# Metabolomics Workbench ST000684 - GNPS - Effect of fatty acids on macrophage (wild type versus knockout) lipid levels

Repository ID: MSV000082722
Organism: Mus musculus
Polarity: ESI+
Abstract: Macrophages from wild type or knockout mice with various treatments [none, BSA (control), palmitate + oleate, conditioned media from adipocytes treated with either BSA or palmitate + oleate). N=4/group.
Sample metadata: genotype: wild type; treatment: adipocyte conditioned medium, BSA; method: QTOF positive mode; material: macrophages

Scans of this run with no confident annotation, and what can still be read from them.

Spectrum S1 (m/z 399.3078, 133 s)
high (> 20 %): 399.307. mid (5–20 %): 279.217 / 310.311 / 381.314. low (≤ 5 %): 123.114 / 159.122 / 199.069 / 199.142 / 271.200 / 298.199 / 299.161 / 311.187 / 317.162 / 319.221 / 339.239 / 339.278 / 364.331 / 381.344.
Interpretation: Tentative composition C21H44NaO5+. Another ion of the same compound would help confirm this.

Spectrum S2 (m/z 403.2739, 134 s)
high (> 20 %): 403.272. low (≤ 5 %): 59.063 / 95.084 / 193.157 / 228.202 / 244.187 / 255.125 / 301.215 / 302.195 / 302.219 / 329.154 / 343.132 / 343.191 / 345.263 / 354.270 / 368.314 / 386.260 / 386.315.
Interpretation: No confident formula. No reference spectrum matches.

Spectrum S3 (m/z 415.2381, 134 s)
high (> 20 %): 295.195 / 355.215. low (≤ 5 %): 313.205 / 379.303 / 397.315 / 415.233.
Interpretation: Mass differences fit C2H4O2 to 355.215. Formula candidates: C18H41O6P2+ (score 0.11, explains 86%). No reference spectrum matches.

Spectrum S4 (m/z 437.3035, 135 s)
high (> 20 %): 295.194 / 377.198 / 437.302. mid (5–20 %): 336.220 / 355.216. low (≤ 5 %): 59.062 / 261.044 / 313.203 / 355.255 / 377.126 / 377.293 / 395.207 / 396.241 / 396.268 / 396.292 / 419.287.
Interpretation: Tentative composition C27H42NaO3+. Another ion of the same compound would help confirm this. Much of the strong signal is not assigned to this ion.

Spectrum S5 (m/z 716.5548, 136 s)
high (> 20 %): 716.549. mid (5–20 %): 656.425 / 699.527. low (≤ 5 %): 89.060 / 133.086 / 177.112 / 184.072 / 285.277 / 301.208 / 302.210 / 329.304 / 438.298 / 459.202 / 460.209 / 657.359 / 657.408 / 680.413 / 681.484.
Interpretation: Likely formula C36H74O12 ([M+NH4]+, ion C36H78NO12+).

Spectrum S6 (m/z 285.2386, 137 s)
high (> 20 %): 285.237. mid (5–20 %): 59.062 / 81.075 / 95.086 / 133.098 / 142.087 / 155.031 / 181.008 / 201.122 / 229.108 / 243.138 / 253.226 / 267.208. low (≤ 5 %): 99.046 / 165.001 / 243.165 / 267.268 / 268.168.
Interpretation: Low-mass fragments fit 95.086 C7H11+. No confident formula. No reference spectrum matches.

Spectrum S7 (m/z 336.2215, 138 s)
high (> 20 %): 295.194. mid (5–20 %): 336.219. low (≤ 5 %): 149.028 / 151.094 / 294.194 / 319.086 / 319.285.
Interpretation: Formula candidates: C16H34NO4S+ (score 0.11, explains 66%). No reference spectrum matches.

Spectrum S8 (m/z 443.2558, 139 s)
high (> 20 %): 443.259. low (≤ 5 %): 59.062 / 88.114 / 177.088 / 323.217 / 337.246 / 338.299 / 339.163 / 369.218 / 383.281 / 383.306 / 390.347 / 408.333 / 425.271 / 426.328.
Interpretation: Ion formula C25H40KO4+; adduct and structure open. Another ion of the same compound would help confirm this.

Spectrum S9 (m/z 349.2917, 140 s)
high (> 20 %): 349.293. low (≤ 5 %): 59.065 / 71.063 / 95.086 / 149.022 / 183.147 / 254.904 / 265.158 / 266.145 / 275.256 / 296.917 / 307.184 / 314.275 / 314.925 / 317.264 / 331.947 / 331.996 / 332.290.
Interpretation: Mass differences fit CH4O to 317.264. Low-mass fragments fit 95.086 C7H11+. No confident formula. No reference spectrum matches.

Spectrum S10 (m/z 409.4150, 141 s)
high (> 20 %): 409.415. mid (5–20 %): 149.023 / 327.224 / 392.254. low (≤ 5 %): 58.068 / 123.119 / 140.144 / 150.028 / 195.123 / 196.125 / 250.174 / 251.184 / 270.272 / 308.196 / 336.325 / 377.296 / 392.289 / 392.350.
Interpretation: Low-mass fragments fit 140.144 C9H18N+. No confident formula. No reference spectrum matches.

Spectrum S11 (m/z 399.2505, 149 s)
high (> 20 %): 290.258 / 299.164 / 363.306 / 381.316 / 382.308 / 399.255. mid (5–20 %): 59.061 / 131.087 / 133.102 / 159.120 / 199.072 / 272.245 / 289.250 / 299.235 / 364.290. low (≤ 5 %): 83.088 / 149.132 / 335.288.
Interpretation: Tentative composition C18H40O7P+. The call may need more than this one scan.

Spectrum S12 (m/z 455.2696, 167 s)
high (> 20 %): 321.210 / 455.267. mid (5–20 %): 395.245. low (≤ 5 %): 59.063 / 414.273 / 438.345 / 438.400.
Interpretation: Mass differences fit C2H4O2 to 395.245. Formula candidates: C30H35N2O2+ (score 0.21, explains 72%). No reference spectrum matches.

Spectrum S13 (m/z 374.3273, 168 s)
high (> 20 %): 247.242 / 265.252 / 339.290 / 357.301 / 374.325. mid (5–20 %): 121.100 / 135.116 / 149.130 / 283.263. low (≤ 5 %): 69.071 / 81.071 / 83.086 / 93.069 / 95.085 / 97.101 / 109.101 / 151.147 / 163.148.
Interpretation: Likely the lipid MG 18:1 (C21H40O4, [M+NH4]+).
Peak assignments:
- 95.085 C7H11+
- 121.100 C9H13+
- 135.116 C10H15+
- 247.242 C18H31+ (C3H13NO4 lost)
- 265.252 C18H33O+ (C3H11NO3 lost)
- 283.263 C18H35O2+ (C3H9NO2 lost)
- 339.290 C21H39O3+ (H2O + NH3 lost)
- 357.301 C21H41O4+ (NH3 lost)
- 374.325 C21H44NO4+ precursor

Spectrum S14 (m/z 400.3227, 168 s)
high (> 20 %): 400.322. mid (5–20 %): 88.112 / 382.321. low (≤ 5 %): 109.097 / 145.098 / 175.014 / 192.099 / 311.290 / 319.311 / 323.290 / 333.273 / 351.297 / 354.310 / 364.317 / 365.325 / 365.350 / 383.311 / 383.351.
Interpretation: Low-mass fragments fit 88.112 C5H14N+. No confident formula. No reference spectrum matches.

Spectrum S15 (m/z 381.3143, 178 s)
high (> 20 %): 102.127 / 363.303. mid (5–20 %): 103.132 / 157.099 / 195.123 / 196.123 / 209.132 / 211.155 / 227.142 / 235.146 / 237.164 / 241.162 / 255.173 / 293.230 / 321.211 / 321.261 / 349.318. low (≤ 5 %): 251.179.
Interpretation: Mass differences fit H2O to 363.303. Low-mass fragments fit 102.127 C6H16N+. No confident formula. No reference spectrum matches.

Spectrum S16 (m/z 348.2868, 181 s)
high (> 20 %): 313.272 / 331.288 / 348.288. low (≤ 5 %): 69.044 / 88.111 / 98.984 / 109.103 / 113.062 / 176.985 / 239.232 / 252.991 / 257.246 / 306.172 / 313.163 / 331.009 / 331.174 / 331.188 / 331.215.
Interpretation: Low-mass fragments fit 88.111 C5H14N+, 69.044 C3H5N2+. No confident formula. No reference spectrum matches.

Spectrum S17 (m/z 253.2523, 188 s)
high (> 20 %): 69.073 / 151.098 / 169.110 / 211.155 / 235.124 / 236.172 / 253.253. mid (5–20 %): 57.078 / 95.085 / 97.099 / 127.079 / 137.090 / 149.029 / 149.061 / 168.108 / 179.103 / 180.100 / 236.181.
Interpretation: Tentative composition C17H33O+. Possibly formed in the source.

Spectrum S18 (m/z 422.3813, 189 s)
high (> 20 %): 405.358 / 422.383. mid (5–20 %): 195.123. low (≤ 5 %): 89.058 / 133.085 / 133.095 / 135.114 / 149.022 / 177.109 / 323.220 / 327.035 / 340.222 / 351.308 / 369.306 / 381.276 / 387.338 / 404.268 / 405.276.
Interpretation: Tentative composition C23H52NO5+. A better scan would help confirm this.
Ranked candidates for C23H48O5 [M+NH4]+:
- 2-[2-[2-(2-pentadecoxyethoxy)ethoxy]ethoxy]ethanol, CCCCCCCCCCCCCCCOCCOCCOCCOCCO 30%
- other 70%
Peak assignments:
- 195.123 C8H19O5+
- 405.358 C23H49O5+ (NH3 lost)
- 422.383 C23H52NO5+ precursor

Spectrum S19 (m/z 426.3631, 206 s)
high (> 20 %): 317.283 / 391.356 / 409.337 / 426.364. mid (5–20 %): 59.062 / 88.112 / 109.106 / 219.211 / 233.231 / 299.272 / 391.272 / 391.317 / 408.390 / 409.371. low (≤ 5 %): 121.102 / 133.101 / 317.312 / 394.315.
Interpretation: Mass differences fit NH3 to 409.337. Low-mass fragments fit 133.101 C10H13+, 121.102 C9H13+, 88.112 C5H14N+. No confident formula. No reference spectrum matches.

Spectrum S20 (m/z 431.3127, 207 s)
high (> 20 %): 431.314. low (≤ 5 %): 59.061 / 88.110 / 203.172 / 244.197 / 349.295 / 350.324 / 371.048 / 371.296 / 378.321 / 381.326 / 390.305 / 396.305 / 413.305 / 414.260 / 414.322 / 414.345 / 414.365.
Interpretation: Tentative composition C25H44NaO4+. Another ion of the same compound would help confirm this.

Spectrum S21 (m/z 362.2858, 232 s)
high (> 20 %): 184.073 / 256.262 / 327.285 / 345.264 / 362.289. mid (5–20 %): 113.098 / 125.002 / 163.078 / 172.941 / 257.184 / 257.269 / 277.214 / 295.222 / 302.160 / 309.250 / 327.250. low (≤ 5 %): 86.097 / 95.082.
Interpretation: Mass differences fit H2O + NH3 to 327.250. Low-mass fragments fit 86.097 C5H12N+. No confident formula. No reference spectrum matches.

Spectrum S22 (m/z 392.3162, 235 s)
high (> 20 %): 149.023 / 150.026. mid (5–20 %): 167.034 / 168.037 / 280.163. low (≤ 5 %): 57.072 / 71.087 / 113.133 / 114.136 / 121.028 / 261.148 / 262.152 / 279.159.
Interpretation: Tentative composition C24H42NO3+. The call may need more than this one scan.
Peak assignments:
- 149.023 C8H5O3+

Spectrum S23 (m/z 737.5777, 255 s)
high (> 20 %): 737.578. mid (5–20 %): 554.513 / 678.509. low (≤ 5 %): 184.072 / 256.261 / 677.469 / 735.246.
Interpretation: Formula candidates: C39H82N2O8P+ (score 0.10, explains 88%). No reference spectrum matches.

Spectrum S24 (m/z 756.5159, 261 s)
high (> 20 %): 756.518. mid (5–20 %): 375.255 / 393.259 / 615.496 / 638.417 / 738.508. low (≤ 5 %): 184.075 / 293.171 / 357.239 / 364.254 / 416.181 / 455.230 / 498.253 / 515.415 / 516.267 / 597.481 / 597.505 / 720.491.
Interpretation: Tentative composition C41H75NO9P+. A better scan would help confirm this.
Peak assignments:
- 184.075 C12H10NO+
- 357.239 C16H38O6P+
- 375.255 C23H35O4+
- 393.259 C30H33+
- 416.181 C19H31NO7P+
- 597.505 C36H69O6+ (C5H6NO3P lost)
- 615.496 C39H67O5+ (C2H8NO4P lost)
- 638.417 C35H61NO7P+ (C6H14O2 lost)
- 720.491 C41H71NO7P+ (2 H2O lost)
- 738.508 C41H73NO8P+ (H2O lost)
- 756.518 C41H75NO9P+ precursor

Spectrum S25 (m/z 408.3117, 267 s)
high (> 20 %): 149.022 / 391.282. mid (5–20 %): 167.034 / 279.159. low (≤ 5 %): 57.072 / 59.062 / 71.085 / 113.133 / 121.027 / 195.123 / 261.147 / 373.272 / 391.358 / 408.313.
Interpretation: Likely formula C24H38O4 ([M+NH4]+, ion C24H42NO4+). Class: Benzene and substituted derivatives.
Ranked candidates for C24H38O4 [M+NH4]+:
- Bis(2-ethylhexyl) terephthalate, CCCCC(CC)COC(=O)c1ccc(C(=O)OCC(CC)CCCC)cc1 30%
- bis(2-ethylhexyl) benzene-1,3-dicarboxylate, CCCCC(CC)COC(=O)c1cccc(C(=O)OCC(CC)CCCC)c1 9%
- dioctyl benzene-1,4-dicarboxylate, CCCCCCCCOC(=O)c1ccc(C(=O)OCCCCCCCC)cc1 6%
- bis(6-methylheptyl) benzene-1,3-dicarboxylate, CC(C)CCCCCOC(=O)c1cccc(C(=O)OCCCCCC(C)C)c1 4%
- dioctyl benzene-1,3-dicarboxylate, CCCCCCCCOC(=O)c1cccc(C(=O)OCCCCCCCC)c1 4%
- other 47%
Peak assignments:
- 149.022 C8H5O3+
- 167.034 C8H7O4+
- 279.159 C16H23O4+ (C8H19N lost)
- 391.282 C24H39O4+ (NH3 lost)
- 408.313 C24H42NO4+ precursor
